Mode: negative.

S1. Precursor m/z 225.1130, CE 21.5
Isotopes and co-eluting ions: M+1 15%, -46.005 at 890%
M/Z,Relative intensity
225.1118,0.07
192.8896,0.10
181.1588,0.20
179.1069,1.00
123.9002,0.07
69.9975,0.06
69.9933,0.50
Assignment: Tentative composition C12H17O4-. This scan alone may not settle the call. (p = 0.83). tR 1.3 min.
Peaks: 225.1118 C12H17O4- precursor; 179.1069 C11H15O2- (loss of CH2O2)

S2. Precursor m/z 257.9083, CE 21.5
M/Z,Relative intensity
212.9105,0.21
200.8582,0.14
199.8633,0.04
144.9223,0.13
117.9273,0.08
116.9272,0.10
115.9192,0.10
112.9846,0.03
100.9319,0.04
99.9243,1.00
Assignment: Reads as inorganic or metal-containing ion. (p = 0.80) The spectrum may be mixed. tR 1.4 min.

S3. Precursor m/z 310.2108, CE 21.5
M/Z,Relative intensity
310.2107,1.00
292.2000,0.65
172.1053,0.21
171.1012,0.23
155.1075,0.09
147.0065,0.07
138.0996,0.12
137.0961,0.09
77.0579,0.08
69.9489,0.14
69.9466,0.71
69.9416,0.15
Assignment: Ion formula C18H29O4-; adduct and structure open. What was isolated is the M+1 isotope of that ion. tR 1.4 min.

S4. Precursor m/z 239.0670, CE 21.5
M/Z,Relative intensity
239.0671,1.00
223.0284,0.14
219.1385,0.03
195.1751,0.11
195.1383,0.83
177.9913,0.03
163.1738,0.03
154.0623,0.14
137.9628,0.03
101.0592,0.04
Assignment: Tentative composition C10H11N2O5-. This scan alone may not settle the call. The spectrum may be mixed. tR 1.4 min.

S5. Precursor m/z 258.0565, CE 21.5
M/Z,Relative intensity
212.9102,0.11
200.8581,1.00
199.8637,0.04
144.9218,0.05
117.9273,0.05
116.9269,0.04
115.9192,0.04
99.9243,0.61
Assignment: Reads as inorganic or metal-containing ion. (p = 0.80) The spectrum may be mixed. tR 1.4 min.

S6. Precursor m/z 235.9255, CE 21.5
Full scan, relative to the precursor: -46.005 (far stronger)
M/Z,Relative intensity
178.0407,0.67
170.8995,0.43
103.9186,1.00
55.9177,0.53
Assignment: Reads as inorganic or metal-containing ion. (p = 0.65). tR 1.4 min.

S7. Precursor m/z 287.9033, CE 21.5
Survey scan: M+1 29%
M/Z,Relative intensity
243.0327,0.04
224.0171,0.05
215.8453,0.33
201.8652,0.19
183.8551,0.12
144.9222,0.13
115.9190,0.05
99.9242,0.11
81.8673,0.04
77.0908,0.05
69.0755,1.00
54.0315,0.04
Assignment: Reads as inorganic or metal-containing ion. This scan alone may not settle the call. (p = 0.78). tR 1.4 min.

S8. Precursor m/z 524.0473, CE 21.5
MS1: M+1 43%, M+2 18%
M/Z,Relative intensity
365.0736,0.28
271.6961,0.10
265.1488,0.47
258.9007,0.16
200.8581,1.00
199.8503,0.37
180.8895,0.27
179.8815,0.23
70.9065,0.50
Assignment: Reads as inorganic or metal-containing ion. (p = 0.80). tR 1.4 min.

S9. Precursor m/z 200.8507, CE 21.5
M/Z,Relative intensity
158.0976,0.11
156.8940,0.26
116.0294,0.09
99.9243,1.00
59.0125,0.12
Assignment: Reads as inorganic or metal-containing ion. This scan alone may not settle the call. (p = 0.78) The spectrum may be mixed. tR 1.4 min.

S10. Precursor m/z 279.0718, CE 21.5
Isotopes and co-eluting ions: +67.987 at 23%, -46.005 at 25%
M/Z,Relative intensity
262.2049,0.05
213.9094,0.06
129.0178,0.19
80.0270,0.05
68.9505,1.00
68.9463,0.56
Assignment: Ion formula C10H15O9-; adduct and structure open. This scan alone may not settle the call. Some main peaks are unassigned, so the spectrum may be mixed. tR 1.4 min.

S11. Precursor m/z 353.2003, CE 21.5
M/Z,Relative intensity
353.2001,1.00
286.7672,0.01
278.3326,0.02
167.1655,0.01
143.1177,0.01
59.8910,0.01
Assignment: Tentative composition C16H33O6S-. This ion alone may not settle the call. tR 1.4 min.

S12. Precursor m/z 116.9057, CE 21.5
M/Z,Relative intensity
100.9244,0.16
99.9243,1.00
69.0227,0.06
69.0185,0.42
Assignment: Reads as inorganic or metal-containing ion. (p = 0.65) The spectrum may be mixed. tR 1.4 min.

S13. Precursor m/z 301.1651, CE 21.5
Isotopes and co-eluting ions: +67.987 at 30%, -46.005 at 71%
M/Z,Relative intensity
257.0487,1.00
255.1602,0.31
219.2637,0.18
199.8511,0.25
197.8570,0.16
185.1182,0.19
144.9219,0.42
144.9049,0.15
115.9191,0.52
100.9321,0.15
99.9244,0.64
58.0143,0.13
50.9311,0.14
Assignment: Ion formula C15H25O6-; adduct and structure open. Some main peaks are unassigned, so the spectrum may be mixed. tR 1.5 min.

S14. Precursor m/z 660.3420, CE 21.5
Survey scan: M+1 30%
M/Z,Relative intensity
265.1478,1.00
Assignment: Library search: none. Tentative formulas, best first: C32H54NO11S-, score 0.65. If right, neutral C32H55NO11S, [M-H]-. tR 1.5 min.

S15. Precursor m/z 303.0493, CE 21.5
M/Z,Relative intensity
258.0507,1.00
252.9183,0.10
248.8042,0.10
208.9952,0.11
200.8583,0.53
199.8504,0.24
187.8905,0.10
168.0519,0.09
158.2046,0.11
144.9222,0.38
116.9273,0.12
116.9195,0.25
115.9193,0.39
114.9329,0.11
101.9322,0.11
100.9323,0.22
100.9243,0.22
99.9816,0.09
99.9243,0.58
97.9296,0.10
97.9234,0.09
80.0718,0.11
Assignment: Reads as inorganic or metal-containing ion. (p = 0.80). tR 1.5 min.

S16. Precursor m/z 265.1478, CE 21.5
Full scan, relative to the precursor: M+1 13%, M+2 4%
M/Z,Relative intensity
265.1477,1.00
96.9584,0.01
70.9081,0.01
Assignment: Ion formula C12H25O4S-; adduct and structure open. This scan alone may not settle the call. tR 1.5 min.

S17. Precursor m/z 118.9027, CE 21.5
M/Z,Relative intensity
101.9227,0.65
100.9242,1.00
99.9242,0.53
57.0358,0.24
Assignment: Reads as inorganic or metal-containing ion. This scan alone may not settle the call. (p = 0.78) The spectrum may be mixed. tR 1.5 min.

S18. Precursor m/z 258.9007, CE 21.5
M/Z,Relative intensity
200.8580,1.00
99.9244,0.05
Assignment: Reads as inorganic or metal-containing ion. This scan alone may not settle the call. (p = 0.78). tR 1.5 min.

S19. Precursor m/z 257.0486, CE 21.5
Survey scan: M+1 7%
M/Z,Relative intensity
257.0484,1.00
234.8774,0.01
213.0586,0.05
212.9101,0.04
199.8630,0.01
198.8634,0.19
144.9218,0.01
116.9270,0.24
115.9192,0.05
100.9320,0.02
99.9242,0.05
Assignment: Reads as inorganic or metal-containing ion. (p = 0.80). tR 1.5 min.

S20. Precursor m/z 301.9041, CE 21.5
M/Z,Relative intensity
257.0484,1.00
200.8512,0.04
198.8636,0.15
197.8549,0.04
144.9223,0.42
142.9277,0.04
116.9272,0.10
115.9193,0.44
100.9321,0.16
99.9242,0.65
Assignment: Reads as inorganic or metal-containing ion. (p = 0.80) The spectrum may be mixed. tR 1.5 min.

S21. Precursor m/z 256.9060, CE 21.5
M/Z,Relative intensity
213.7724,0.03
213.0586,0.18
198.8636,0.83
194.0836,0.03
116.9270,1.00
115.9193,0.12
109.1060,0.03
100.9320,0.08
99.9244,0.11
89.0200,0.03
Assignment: Reads as inorganic or metal-containing ion. (p = 0.80) The spectrum may be mixed. tR 1.5 min.

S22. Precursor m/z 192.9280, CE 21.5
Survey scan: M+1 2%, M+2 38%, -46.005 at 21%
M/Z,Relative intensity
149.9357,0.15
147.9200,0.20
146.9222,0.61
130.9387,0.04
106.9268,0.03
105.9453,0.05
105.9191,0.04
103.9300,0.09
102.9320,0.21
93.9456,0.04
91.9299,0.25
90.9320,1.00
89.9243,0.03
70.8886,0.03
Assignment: Reads as inorganic or metal-containing ion. (p = 0.80). tR 1.5 min.

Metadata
Source: Solanum lycopersicum
Instrument: Thermo Q Exactive Plus Orbitrap
Study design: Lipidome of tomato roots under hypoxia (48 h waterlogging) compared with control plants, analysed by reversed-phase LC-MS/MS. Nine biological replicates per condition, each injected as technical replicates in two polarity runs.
Sample: method: C30 reversed phase, negative mode; extract: isopropanol/chloroform/methanol lipid extraction; treatment: control (no waterlogging); material: roots; strain: Moneymaker
Dataset: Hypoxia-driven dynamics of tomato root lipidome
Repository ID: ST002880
